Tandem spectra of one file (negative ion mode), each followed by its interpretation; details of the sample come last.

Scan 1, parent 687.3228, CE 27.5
59.0138;120 C2H3O2-
71.0138;103 C3H3O2-
75.0087;999 C2H3O3-
85.0293;51 C4H5O2-
89.0243;50 C3H5O3-
101.0242;68 C4H5O3-
165.1283;53 C11H17O-
183.1390;461 C11H19O2-
197.1183;500 C11H17O3-
241.1077;46
525.3044;85
651.3944;54
669.3102;48
687.3223;980 C33H51O15- (precursor)
Tentative composition C33H51O15-. Confidence 0.78.

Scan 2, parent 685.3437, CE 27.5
59.0138;999 C2H3O2-
71.0138;672 C3H3O2-
73.0294;123 C3H5O2-
85.0295;192 C4H5O2-
89.0244;374 C3H5O3-
101.0244;294 C4H5O3-
113.0245;334 C5H5O3-
119.0349;147 C4H7O4-
481.2805;99 C26H41O8-
625.3225;489
626.3258;96
643.3329;597
644.3359;92
647.3624;193
Tentative composition C34H53O14-. Confidence 0.81.

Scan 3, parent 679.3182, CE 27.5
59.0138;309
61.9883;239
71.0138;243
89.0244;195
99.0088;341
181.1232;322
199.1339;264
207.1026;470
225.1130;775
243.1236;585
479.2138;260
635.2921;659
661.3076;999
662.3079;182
Neutral losses: H2O to 661.3076. Low-mass fragments fit 99.0088 C4H3O3-, 89.0244 C3H5O3-, 71.0138 C3H3O2-, 59.0138 C2H3O2-. Candidate ion formulas, none certain: C36H47N4O7S- 0.10.

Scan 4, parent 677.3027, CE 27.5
59.0138;94 C2H3O2-
71.0138;90 C3H3O2-
97.0659;82 C6H9O-
99.0088;393 C4H3O3-
153.0921;109 C9H13O2-
181.1235;128 C11H17O2-
197.0818;76 C10H13O4-
199.1339;92 C11H19O3-
207.1026;221 C12H15O3-
215.0922;83 C10H15O5-
225.1132;357 C12H17O4-
243.1237;232 C12H19O5-
479.2129;102
677.3021;999 C31H49O16- (precursor)
Tentatively the lipid MGDG 22:4;O6 (C31H50O16, [M-H]-). Confidence 0.71.

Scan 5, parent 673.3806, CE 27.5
59.0138;999 C2H3O2-
61.9883;125
71.0138;554 C3H3O2-
73.0294;136 C3H5O2-
85.0295;275 C4H5O2-
89.0245;112 C3H5O3-
101.0244;342 C4H5O3-
113.0245;240 C5H5O3-
161.0456;91 C6H9O5-
469.3168;133
613.3588;873
614.3625;130
631.3690;796
632.3713;143
Tentative composition C34H57O13-. Confidence 0.81.

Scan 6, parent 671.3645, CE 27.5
59.0138;999 C2H3O2-
71.0138;521 C3H3O2-
73.0295;125 C3H5O2-
83.0140;67 C4H3O2-
85.0295;223 C4H5O2-
89.0245;170 C3H5O3-
95.0140;62 C5H3O2-
101.0245;278 C4H5O3-
113.0246;257 C5H5O3-
467.3011;79
611.3434;554 C32H51O11- loss of C2H4O2
612.3461;69
629.3541;519 C32H53O12- loss of C2H2O
630.3588;64
Tentative composition C34H55O13-. Confidence 0.88.

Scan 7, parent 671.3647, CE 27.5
59.0138;999 C2H3O2-
71.0138;441 C3H3O2-
73.0295;105 C3H5O2-
85.0295;225 C4H5O2-
89.0245;196 C3H5O3-
101.0244;289 C4H5O3-
113.0245;259 C5H5O3-
119.0350;82 C4H7O4-
161.0455;84 C6H9O5-
467.3010;81
611.3433;638
612.3460;112
629.3540;664 C32H53O12- loss of C2H2O
630.3585;119
Tentative composition C34H55O13-. Confidence 0.88.

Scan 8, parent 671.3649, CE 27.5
59.0138;999 C2H3O2-
71.0138;499 C3H3O2-
73.0294;120 C3H5O2-
83.0139;68 C4H3O2-
85.0295;235 C4H5O2-
89.0244;215 C3H5O3-
101.0244;289 C4H5O3-
113.0245;270 C5H5O3-
119.0350;72 C4H7O4-
467.3016;80 C26H43O7-
611.3433;590
612.3471;100
629.3540;579 C32H53O12- loss of C2H2O
630.3575;100
Tentative composition C34H55O13-. Confidence 0.88.

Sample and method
Organism listed for the study: Lycium chinense
Acquired on: Q Exactive
Data set: Reference metabolome of Lycium chinense, several tissues, redundant spectra removed
